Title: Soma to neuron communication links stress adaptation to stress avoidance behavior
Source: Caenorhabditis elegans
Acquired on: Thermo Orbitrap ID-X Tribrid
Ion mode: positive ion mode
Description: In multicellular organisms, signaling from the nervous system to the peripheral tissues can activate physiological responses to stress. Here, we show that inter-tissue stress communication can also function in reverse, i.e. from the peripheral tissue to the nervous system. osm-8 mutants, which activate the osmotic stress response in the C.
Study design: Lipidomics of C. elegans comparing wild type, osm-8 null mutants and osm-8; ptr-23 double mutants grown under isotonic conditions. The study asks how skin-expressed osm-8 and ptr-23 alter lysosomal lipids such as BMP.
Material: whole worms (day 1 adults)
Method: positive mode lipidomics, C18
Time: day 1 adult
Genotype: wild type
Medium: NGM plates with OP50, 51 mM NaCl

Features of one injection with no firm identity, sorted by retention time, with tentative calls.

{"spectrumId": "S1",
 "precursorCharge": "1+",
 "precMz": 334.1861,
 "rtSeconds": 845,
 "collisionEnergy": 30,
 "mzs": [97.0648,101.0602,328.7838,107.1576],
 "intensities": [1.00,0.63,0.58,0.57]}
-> Ion formula probably C15H28NO7+. A better scan would help confirm this. Estimated probability 0.85.
Assigned peaks: 97.0648 C6H9O+ | 101.0602 C5H9O2+

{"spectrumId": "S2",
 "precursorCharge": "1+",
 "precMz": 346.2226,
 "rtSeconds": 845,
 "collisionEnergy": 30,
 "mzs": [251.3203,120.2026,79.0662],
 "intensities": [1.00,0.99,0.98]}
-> Ion formula probably C17H32NO6+. A better scan would help confirm this. Much of the strong signal is not assigned to this ion.

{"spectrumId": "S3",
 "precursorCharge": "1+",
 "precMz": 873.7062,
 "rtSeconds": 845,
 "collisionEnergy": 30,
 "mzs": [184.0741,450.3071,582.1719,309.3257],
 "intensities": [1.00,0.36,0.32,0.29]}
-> Ion formula probably C49H98N2O8P+.

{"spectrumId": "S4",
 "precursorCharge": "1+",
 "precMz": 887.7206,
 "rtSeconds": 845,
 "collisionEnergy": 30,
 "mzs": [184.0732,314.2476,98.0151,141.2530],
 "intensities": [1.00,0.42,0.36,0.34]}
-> Likely formula C50H96NO8P ([M+NH4]+, ion C50H100N2O8P+). Likely class: Glycerophospholipids. Estimated probability 0.72.
Assigned peaks: 184.0732 C5H15NO4P+ | 314.2476 C21H32NO+

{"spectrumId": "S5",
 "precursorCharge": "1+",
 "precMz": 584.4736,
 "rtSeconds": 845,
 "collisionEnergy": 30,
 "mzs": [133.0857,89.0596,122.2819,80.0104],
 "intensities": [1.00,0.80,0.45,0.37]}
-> Likely formula C30H62O9 ([M+NH4]+, ion C30H66NO9+). Estimated probability 0.71.
Structure candidates for C30H62O9 [M+NH4]+, most likely first: CCCCCCCCCCCCCCOCCOCCOCCOCCOCCOCCOCCOCCO, p=0.29 | not listed, p=0.71
Assigned peaks: 89.0596 C4H9O2+ | 133.0857 C6H13O3+

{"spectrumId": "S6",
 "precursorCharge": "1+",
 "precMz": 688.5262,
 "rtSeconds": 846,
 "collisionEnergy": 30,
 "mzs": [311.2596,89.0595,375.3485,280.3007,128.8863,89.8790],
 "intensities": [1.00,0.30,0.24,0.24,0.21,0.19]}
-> Ion formula probably C38H75NO7P+. A better scan would help confirm this. Estimated probability 0.84.
Assigned peaks: 311.2596 C22H33N+• | 375.3485 C25H45NO+•

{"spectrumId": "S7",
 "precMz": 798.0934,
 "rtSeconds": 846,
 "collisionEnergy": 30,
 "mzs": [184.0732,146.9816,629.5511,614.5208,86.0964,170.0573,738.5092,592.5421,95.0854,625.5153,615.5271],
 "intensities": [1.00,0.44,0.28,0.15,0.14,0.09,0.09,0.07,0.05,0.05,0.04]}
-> Small ions: 95.0854 C7H11+, 86.0964 C5H12N+. The spectrum may be mixed.

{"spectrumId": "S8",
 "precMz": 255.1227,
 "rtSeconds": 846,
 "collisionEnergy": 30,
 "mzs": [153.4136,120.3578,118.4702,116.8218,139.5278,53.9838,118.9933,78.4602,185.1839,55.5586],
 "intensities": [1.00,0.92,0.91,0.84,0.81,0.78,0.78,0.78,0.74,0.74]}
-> Ion formula probably C13H19O5+. This ion alone may not settle the call. Much of the strong signal is not assigned to this ion. The spectrum may be mixed.
